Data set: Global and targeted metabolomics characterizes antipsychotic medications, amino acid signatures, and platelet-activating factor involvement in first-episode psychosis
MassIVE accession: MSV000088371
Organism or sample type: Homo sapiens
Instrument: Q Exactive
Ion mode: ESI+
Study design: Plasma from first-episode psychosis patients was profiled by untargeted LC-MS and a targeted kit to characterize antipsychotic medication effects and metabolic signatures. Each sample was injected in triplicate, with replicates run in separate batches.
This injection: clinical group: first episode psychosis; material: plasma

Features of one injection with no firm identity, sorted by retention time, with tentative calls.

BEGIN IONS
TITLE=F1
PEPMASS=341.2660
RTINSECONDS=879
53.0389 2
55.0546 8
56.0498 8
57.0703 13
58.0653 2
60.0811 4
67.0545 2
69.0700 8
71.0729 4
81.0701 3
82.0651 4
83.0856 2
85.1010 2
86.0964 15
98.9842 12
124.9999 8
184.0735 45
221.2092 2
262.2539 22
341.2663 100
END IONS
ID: Low-mass fragments fit 86.0964 C5H12N+, 85.1010 C6H13+, 83.0856 C6H11+, 82.0651 C5H8N+, 81.0701 C6H9+, 69.0700 C5H9+, 67.0545 C5H7+, 60.0811 C3H10N+, 58.0653 C3H8N+, 57.0703 C4H9+, 56.0498 C3H6N+, 55.0546 C4H7+. No formula scored well. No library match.

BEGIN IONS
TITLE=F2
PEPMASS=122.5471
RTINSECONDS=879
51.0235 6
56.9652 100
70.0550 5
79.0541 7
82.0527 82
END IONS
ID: No formula scored well. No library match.

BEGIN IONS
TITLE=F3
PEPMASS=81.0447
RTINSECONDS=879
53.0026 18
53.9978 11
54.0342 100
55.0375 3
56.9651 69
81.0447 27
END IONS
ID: Tentatively Pyrazine, c1cnccn1 (C4H4N2, [M+H]+).
Chance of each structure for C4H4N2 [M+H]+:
  Pyrazine, c1cnccn1, p=0.55
  not listed, p=0.45
Annotated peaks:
  54.0342 C3H4N+
  81.0447 precursor
